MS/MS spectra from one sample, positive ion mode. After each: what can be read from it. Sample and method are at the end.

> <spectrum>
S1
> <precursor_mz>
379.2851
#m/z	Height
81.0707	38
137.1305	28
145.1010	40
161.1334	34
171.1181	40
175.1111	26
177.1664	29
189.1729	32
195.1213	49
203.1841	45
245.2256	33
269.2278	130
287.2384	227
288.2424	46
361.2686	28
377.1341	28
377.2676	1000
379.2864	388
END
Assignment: Ion formula C23H39O4+; adduct and structure open. Observed at 530 s.

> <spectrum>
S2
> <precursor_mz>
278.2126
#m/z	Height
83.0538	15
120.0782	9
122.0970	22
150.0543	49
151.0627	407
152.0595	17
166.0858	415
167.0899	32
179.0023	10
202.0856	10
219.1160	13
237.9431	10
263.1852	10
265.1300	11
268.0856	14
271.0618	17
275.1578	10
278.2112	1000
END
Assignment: Tentatively 2-Ethylhexyl 4-(dimethylamino)benzoate, CCCCC(CC)COC(=O)c1ccc(N(C)C)cc1 or a related isomer (C17H27NO2, [M+H]+). Class: Benzene and substituted derivatives. This scan alone may not settle the call. (p = 0.60). Observed at 555 s.
Candidates for C17H27NO2 [M+H]+, with the chance of each: 2-Ethylhexyl 4-(dimethylamino)benzoate, CCCCC(CC)COC(=O)c1ccc(N(C)C)cc1: 0.39; Terbucarb, CNC(=O)Oc1c(C(C)(C)C)cc(C)cc1C(C)(C)C: 0.11; none of these: 0.50
Peak assignments: 278.2112: C17H28NO2+ precursor; 166.0858: C9H12NO2+ (C8H16 lost); 151.0627: C8H9NO2+•; 122.0970: C8H12N+ (C9H16O2 lost)

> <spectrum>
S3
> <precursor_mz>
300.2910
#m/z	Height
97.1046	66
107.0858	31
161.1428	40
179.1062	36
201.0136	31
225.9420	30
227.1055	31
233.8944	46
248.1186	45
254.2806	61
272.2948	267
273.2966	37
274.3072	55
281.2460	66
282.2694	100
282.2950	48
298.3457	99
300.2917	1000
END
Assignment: Ion formula probably C18H38NO2+. Observed at 537 s.

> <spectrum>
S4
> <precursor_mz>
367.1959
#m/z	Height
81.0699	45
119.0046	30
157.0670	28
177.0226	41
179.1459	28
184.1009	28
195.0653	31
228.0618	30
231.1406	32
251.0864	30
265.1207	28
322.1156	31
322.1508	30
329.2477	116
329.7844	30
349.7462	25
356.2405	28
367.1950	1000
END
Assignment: By mass alone: 81.0699 C6H9+. No confident formula. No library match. Observed at 560 s.

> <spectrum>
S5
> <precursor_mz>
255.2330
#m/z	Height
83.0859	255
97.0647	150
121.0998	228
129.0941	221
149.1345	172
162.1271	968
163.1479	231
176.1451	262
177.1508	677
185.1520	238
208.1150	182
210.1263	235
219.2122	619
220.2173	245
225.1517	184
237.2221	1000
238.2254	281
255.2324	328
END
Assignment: Ion formula C16H31O2+; adduct and structure open. This scan alone may not settle the call. Observed at 551 s.

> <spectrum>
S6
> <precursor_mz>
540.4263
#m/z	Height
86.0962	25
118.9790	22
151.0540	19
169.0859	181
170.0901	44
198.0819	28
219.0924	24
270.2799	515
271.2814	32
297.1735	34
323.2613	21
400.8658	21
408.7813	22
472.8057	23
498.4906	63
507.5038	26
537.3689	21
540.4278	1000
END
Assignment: Ion formula probably C31H58NO6+. (p = 0.55). Observed at 542 s.
Peak assignments: 540.4278: C31H58NO6+ precursor; 270.2799: C17H36NO+; 169.0859: C9H13O3+; 86.0962: C5H12N+

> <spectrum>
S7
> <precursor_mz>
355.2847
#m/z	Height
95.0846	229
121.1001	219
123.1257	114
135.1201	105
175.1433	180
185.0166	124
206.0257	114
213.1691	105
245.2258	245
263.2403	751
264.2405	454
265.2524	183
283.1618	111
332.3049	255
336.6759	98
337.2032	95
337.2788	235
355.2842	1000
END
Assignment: Ion formula C21H39O4+; adduct and structure open. Observed at 533 s.

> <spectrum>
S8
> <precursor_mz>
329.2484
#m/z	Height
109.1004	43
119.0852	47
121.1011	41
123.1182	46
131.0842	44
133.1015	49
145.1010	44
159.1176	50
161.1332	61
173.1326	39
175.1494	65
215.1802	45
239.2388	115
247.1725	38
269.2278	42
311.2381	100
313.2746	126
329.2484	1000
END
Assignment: Ion formula C22H33O2+; adduct and structure open. (p = 1.00). Observed at 559 s.
Peak assignments: 329.2484: C22H33O2+ precursor; 311.2381: C22H31O+ (H2O lost); 269.2278: C20H29+ (C2H4O2 lost); 215.1802: C16H23+ (C6H10O2 lost); 175.1494: C13H19+ (C9H14O2 lost); 173.1326: C13H17+ (C9H16O2 lost); 161.1332: C12H17+ (C10H16O2 lost); 159.1176: C12H15+ (C10H18O2 lost); 145.1010: C11H13+ (C11H20O2 lost); 133.1015: C10H13+ (C12H20O2 lost); 121.1011: C9H13+; 119.0852: C9H11+

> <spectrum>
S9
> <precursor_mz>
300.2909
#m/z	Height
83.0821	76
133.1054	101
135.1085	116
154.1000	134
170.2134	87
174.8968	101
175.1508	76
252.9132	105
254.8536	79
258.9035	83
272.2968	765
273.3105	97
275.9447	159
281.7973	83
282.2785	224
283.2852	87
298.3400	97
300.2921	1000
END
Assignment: Ion formula C18H38NO2+; adduct and structure open. Observed at 535 s.

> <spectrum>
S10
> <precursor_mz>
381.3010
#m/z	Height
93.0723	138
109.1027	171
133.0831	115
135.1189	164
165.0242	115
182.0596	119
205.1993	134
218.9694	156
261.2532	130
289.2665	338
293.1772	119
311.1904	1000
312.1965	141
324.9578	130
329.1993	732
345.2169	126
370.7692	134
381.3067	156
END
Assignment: Ion formula probably C23H41O4+. This scan alone may not settle the call. Some main peaks are unassigned, so the spectrum may be mixed. Observed at 555 s.

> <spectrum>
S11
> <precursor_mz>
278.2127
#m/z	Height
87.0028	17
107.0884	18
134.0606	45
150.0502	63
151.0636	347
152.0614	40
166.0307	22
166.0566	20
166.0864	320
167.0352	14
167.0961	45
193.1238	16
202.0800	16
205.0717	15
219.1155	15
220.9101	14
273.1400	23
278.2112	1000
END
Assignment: Tentatively 2-Ethylhexyl 4-(dimethylamino)benzoate, CCCCC(CC)COC(=O)c1ccc(N(C)C)cc1 or a related isomer (C17H27NO2, [M+H]+). Class: Benzene and substituted derivatives. This scan alone may not settle the call. (p = 0.60). Observed at 554 s.
Candidates for C17H27NO2 [M+H]+, with the chance of each: 2-Ethylhexyl 4-(dimethylamino)benzoate, CCCCC(CC)COC(=O)c1ccc(N(C)C)cc1: 0.39; Terbucarb, CNC(=O)Oc1c(C(C)(C)C)cc(C)cc1C(C)(C)C: 0.11; none of these: 0.50
Peak assignments: 278.2112: C17H28NO2+ precursor; 166.0864: C9H12NO2+ (C8H16 lost); 151.0636: C8H9NO2+•; 134.0606: C8H8NO+ (C9H20O lost)

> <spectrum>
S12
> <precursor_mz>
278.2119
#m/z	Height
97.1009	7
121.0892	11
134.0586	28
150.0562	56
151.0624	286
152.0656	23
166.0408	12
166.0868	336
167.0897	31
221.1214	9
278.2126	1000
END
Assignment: Tentatively 2-Ethylhexyl 4-(dimethylamino)benzoate, CCCCC(CC)COC(=O)c1ccc(N(C)C)cc1 or a related isomer (C17H27NO2, [M+H]+). Class: Benzene and substituted derivatives. This scan alone may not settle the call. (p = 0.60). Observed at 556 s.
Candidates for C17H27NO2 [M+H]+, with the chance of each: 2-Ethylhexyl 4-(dimethylamino)benzoate, CCCCC(CC)COC(=O)c1ccc(N(C)C)cc1: 0.39; Terbucarb, CNC(=O)Oc1c(C(C)(C)C)cc(C)cc1C(C)(C)C: 0.11; none of these: 0.50
Peak assignments: 278.2126: C17H28NO2+ precursor; 166.0868: C9H12NO2+ (C8H16 lost); 151.0624: C8H9NO2+•; 150.0562: C8H8NO2+ (C9H20 lost)

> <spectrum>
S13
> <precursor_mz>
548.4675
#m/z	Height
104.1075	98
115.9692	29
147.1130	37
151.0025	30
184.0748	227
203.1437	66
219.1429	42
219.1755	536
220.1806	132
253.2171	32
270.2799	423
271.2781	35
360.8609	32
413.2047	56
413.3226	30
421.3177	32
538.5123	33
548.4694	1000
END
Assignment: By mass alone: 147.1130 C6H15N2O2+, 104.1075 C5H14NO+. Often a marker: 104.1075 (choline); isomers are possible. No confident formula. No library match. Observed at 548 s.

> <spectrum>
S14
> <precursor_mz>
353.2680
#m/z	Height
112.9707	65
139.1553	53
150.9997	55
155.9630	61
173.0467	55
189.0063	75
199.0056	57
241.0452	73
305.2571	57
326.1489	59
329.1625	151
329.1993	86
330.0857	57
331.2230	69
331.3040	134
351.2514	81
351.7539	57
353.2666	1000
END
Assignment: Ion formula probably C19H38NaO4+. This ion alone may not settle the call. Observed at 556 s.

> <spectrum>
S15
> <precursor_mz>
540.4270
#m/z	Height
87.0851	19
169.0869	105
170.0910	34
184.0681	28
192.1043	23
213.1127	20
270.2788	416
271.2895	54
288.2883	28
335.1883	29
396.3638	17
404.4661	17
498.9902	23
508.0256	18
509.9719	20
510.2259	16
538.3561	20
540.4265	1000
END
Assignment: Ion formula probably C31H58NO6+. (p = 0.55). Observed at 540 s.
Peak assignments: 540.4265: C31H58NO6+ precursor; 396.3638: C28H46N+ (C3H12O6 lost); 270.2788: C17H36NO+; 213.1127: C11H17O4+; 169.0869: C9H13O3+

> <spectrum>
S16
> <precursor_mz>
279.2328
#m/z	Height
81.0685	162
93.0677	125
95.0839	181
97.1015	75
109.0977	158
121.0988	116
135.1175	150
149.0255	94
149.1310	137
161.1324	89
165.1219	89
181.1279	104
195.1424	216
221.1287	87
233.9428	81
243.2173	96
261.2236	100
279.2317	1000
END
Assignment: Ion formula C18H31O2+; adduct and structure open. Observed at 539 s.

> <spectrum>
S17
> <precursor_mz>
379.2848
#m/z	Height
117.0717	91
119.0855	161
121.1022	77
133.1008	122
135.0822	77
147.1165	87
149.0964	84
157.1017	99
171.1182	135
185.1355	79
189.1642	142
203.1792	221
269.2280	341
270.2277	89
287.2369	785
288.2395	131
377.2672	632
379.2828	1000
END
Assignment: By mass alone: 157.1017 C12H13+, 147.1165 C11H15+, 133.1008 C10H13+, 121.1022 C9H13+, 119.0855 C9H11+. No confident formula. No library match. Observed at 530 s.

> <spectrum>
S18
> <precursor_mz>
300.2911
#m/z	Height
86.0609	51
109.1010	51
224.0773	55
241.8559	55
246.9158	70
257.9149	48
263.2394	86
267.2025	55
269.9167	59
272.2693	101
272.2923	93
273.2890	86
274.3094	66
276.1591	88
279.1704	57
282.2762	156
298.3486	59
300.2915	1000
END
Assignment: Ion formula probably C18H38NO2+. Observed at 536 s.

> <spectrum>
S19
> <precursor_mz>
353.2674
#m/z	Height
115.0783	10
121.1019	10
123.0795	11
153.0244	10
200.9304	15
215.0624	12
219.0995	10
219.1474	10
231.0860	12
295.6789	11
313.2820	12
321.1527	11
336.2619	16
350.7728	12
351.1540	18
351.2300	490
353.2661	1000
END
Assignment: Ion formula C19H38NaO4+; adduct and structure open. This ion alone may not settle the call. Observed at 559 s.

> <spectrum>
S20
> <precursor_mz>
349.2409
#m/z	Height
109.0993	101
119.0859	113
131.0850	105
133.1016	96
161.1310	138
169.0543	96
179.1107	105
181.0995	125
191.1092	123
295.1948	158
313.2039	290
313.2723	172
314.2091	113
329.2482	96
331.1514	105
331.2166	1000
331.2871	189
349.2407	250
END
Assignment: By mass alone: 133.1016 C10H13+, 119.0859 C9H11+. No confident formula. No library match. Observed at 558 s.

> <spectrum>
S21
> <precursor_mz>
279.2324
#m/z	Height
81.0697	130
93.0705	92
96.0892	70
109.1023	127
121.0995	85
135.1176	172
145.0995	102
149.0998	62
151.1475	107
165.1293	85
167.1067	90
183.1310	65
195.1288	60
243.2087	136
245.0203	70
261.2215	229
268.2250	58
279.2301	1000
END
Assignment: Neutral losses: H2O to 261.2215. By mass alone: 135.1176 C10H15+, 93.0705 C7H9+, 81.0697 C6H9+. No confident formula. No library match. Observed at 540 s.

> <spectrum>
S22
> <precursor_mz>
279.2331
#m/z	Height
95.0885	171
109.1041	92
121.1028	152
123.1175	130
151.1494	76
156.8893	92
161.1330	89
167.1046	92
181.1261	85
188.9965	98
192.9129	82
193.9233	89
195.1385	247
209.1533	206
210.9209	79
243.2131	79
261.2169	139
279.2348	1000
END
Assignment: Neutral losses: 2 H2O to 243.2131. By mass alone: 161.1330 C12H17+, 123.1175 C9H15+. No confident formula. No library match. Observed at 539 s.

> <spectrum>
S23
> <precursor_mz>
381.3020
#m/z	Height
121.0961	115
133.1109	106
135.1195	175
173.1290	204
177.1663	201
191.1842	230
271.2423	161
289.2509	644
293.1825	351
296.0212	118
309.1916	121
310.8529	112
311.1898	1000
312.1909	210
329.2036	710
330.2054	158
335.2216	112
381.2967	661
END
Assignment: By mass alone: 173.1290 C8H17N2O2+. No confident formula. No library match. Observed at 554 s.

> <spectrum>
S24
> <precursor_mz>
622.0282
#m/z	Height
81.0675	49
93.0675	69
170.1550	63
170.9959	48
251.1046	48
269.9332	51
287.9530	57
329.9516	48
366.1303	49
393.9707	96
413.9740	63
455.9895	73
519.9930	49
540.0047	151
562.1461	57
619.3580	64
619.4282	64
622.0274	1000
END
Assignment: By mass alone: 170.1550 C10H20NO+. No confident formula. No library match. Observed at 545 s.

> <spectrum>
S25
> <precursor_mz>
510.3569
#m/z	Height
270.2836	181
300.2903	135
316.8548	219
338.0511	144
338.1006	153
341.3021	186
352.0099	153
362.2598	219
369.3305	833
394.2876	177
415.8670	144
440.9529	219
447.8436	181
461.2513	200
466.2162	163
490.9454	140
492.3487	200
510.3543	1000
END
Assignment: Ion formula probably C25H53NO7P+. Observed at 542 s.

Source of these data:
Source: Mus musculus
Instrument: maXis
Treatment: Streptococcus with saline
Material: fetal intestine
Dataset: CalTech murine model autism study
